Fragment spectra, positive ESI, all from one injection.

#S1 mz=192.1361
166.9759 <153> / 149.1262 <135> / 148.0709 <109>
131.9605 <153> / 131.0089 <104> / 124.0713 <99>
119.0492 <999> = C8H7O+ / 117.9139 <148> / 107.9674 <119>
91.0546 <270> = C7H7+ / 50.0514 <99>
Result: Best ion formula, uncertain: C12H18NO+. RT = 4.6 min

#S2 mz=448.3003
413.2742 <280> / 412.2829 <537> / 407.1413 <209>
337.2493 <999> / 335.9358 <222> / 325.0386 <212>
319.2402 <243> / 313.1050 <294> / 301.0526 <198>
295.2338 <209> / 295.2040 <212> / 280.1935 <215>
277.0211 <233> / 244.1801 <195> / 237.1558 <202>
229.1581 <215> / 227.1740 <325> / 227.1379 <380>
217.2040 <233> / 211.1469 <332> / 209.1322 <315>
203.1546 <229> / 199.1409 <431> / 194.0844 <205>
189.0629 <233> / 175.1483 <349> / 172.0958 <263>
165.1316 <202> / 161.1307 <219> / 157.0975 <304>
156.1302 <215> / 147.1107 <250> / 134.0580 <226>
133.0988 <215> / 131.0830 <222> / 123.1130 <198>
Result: Tentatively glycocholic acid, CC(CCC(=O)NCC(=O)O)C1CCC2C3C(O)CC4CC(O)CCC4(C)C3CC(O)C12C or a related isomer (C26H43NO6, [M+H-H2O]+). RT = 4.7 min

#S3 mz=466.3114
413.2894 <618> = C23H41O6+ / 412.2842 <852> = C26H38NO3+ / 370.2357 <194> = C23H32NO3+
367.1314 <137> / 337.2514 <999> = C24H33O+ / 320.2376 <164> = C23H30N+
319.2414 <522> = C24H31+ / 318.2076 <166> = C19H28NO3+ / 309.2581 <199> = C23H33+
295.2383 <209> / 295.2080 <129> = C14H31O6+ / 290.0571 <131>
278.1690 <154> / 268.1697 <178> / 241.1959 <207> = C18H25+
241.1535 <135> / 227.1783 <315> = C17H23+ / 227.1407 <473> = C16H19O+
225.1603 <178> / 213.1642 <166> = C16H21+ / 209.1323 <799> = C16H17+
201.1593 <309> / 200.1499 <205> / 199.1465 <385> = C15H19+
187.1470 <223> = C14H19+ / 185.1332 <143> = C14H17+ / 183.1140 <127>
171.1174 <201> = C13H15+ / 169.1003 <197> = C13H13+ / 162.1330 <147>
159.0827 <135> / 158.0793 <182> = C7H12NO3+ / 157.1005 <160> = C12H13+
147.1134 <244> / 139.1146 <213> / 121.1011 <184> = C9H13+
Result: [M+H]+ of C26H43NO6; probably glycocholic acid, CC(CCC(=O)NCC(=O)O)C1CCC2C3C(O)CC4CC(O)CCC4(C)C3CC(O)C12C or a near isomer. RT = 4.7 min.
Structure candidates for C26H43NO6 [M+H]+, most likely first: glycocholic acid, CC(CCC(=O)NCC(=O)O)C1CCC2C3C(O)CC4CC(O)CCC4(C)C3CC(O)C12C (10%) | CC(CCC(=O)NCC(=O)O)C1CCC2C3CC(O)C4CC(O)CCC4(C)C3CC(O)C12C (4%) | glycohyocholic acid, CC(CCC(=O)NCC(=O)O)C1CCC2C3C(O)C(O)C4CC(O)CCC4(C)C3CCC12C (4%) | CC(CCC(=O)NCC(=O)O)C1CCC2C3CC(O)C4C(O)CCCC4(C)C3CC(O)C12C (4%) | not listed (78%)

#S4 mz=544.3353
541.2438 <82> / 526.3400 <74> / 501.2479 <65>
496.3408 <74> / 493.1978 <59> / 484.2575 <69>
483.2740 <60> / 458.2555 <59> / 456.2893 <64>
439.9686 <74> / 424.9702 <66> / 417.0034 <74>
412.2094 <71> / 395.2945 <60> / 395.2194 <80> = C18H36O7P+
374.1928 <60> / 367.8714 <59> / 351.2711 <62>
347.1504 <69> / 328.1286 <65> = C15H23NO5P+ / 327.1524 <63> = C13H28O7P+
325.2653 <57> / 324.8957 <62> / 321.1676 <82>
320.1171 <79> / 258.1037 <68> / 241.1052 <62>
240.1297 <59> / 201.1657 <66> / 201.0612 <69>
184.0724 <999> = C5H15NO4P+ / 151.1134 <75> / 139.0253 <74>
133.1013 <59> = C10H13+ / 124.9992 <77> = C2H6O4P+ / 104.1068 <135> = C5H14NO+
Result: Best ion formula, uncertain: C28H51NO7P+. RT = 6.1 min

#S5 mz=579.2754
561.2144 <84> / 559.3536 <105> / 511.3510 <82>
445.2880 <121> / 410.9219 <79> / 395.2754 <90>
379.2342 <82> = C18H35O8+ / 372.1671 <84> / 355.2853 <125> = C21H39O4+
354.2703 <276> / 353.3148 <95> / 353.2652 <999>
341.0468 <241> = C9H18NaO10S+ / 335.2477 <105> / 321.2365 <82> = C18H34NaO3+
321.1844 <102> = C17H30NaO2S+ / 297.1365 <90> = C12H25O6S+ / 288.1250 <100>
279.1917 <228> / 278.8899 <112> / 251.0012 <84>
249.0068 <169> = C8H9O7S+ / 239.2333 <84> / 234.1202 <84>
230.9930 <205> / 207.0944 <84> / 200.1454 <87>
195.0427 <128> / 167.1380 <79> / 163.0696 <82>
152.0594 <97> / 149.0169 <105> / 136.1124 <98>
131.0841 <87> / 131.0021 <80> / 109.0267 <102>
Result: Tentatively the lipid SQMG 16:0 (C25H48O11S, [M+Na]+). A better scan would help confirm this. RT = 6.4 min

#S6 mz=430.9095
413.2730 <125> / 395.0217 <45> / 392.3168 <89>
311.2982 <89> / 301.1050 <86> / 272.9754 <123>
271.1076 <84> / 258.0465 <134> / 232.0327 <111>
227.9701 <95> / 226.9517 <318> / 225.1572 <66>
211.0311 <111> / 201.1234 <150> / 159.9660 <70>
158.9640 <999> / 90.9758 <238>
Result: Likely inorganic or metal-containing ion. A better scan would help confirm this. RT = 9.1 min

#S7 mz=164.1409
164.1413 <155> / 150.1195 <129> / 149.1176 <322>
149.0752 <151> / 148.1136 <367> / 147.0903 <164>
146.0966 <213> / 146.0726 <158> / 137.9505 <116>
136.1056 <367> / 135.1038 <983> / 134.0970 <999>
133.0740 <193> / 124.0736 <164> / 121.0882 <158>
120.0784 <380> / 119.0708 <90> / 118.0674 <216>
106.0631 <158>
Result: Likely formula C11H17N ([M+H]+, ion C11H18N+). RT = 9.1 min

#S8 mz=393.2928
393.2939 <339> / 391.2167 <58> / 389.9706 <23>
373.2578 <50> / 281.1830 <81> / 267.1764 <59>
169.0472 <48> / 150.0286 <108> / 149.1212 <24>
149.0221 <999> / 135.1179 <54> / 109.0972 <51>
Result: Likely formula C22H42O4 ([M+Na]+, ion C22H42NaO4+). RT = 9.2 min

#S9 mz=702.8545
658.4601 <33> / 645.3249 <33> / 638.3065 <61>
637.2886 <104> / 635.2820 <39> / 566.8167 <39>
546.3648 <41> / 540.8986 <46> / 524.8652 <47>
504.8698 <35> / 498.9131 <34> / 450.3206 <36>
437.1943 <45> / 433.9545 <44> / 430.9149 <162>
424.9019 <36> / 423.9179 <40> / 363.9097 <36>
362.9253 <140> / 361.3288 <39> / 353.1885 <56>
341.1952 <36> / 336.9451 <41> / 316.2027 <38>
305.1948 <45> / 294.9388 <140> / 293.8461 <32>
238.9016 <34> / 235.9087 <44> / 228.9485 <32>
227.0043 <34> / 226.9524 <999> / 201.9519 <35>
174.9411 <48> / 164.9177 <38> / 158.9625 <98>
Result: Likely salt cluster ion: C7H14O21P2Na9+. A better scan would help confirm this. RT = 9.2 min

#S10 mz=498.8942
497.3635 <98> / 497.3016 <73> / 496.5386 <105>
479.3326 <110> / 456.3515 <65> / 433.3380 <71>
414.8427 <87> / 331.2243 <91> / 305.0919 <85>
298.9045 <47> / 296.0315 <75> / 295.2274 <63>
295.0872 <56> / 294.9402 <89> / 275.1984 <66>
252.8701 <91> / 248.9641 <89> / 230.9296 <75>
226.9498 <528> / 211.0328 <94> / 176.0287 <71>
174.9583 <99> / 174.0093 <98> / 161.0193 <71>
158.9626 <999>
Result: Likely inorganic or metal-containing ion. A better scan would help confirm this. RT = 9.3 min

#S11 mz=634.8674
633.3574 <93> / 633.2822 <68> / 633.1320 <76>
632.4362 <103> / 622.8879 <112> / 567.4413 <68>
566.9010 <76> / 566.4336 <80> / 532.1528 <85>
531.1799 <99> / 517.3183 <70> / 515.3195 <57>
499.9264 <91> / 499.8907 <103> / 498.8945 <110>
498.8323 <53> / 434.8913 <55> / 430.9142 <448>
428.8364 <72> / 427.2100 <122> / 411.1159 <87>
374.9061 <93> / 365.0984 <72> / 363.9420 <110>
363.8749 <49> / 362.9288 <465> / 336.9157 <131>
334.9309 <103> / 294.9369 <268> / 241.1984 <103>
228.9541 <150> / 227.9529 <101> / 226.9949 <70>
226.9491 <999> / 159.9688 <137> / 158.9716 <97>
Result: Likely inorganic or metal-containing ion. A better scan would help confirm this. RT = 9.3 min

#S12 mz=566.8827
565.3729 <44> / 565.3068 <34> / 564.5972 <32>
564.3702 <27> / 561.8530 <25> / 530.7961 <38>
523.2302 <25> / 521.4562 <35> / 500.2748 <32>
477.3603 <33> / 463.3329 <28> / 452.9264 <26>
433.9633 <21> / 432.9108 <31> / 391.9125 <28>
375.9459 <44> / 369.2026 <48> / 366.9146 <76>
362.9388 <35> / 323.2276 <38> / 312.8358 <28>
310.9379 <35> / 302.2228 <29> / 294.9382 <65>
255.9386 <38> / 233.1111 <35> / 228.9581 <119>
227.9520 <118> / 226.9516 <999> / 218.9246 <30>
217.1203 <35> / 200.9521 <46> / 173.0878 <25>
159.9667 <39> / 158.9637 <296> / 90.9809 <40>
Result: Likely inorganic or metal-containing ion. A better scan would help confirm this. RT = 9.7 min

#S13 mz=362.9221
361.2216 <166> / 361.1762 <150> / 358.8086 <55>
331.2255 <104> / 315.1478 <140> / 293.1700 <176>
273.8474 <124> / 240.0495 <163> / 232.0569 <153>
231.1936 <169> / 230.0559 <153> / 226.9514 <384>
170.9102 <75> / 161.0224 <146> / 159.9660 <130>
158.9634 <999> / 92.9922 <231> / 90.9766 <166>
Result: Likely inorganic or metal-containing ion. A better scan would help confirm this. RT = 9.8 min

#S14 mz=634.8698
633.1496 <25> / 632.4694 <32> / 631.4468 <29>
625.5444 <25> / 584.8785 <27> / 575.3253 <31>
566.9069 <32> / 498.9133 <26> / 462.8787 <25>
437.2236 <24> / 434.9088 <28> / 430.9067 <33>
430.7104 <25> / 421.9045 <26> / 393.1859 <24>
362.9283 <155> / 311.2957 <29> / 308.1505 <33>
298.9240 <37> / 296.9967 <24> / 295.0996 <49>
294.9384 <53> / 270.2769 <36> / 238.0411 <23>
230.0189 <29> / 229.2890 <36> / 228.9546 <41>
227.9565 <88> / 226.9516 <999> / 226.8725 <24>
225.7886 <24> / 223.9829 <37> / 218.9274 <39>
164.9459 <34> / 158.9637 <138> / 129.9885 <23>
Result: Likely inorganic or metal-containing ion. A better scan would help confirm this. RT = 9.8 min

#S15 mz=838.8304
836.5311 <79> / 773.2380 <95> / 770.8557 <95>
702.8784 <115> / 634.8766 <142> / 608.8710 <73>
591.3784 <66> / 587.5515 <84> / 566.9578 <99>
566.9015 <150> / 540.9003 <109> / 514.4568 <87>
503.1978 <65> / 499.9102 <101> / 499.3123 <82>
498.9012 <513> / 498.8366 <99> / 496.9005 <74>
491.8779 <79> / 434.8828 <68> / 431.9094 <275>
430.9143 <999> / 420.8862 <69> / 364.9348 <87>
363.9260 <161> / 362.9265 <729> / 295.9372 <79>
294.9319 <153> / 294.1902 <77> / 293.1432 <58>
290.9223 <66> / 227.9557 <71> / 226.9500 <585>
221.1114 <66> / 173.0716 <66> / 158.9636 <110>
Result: Likely salt cluster ion: C12H8O20F6Na11+. A better scan would help confirm this. RT = 9.9 min

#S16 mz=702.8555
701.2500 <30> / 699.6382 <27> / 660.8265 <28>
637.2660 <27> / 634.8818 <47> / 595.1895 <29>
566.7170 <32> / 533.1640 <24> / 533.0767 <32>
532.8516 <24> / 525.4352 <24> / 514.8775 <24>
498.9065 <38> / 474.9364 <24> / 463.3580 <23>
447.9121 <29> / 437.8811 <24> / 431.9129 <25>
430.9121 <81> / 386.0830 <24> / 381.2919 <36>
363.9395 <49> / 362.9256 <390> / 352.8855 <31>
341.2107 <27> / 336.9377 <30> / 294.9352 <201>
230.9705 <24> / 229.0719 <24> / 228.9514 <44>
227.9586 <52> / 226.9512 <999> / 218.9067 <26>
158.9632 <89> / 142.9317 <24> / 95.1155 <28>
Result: Likely salt cluster ion: C7H14O21P2Na9+. RT = 9.9 min

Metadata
Source given for the study: Scleractinia
Acquired on: maXis
Preparation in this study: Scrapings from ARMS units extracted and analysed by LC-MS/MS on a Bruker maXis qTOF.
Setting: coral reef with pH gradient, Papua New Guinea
Material: ARMS unit scrapings
Method: maXis qTOF LC-MS
Study: Papua New Guinea pH gradient ARMS
Repository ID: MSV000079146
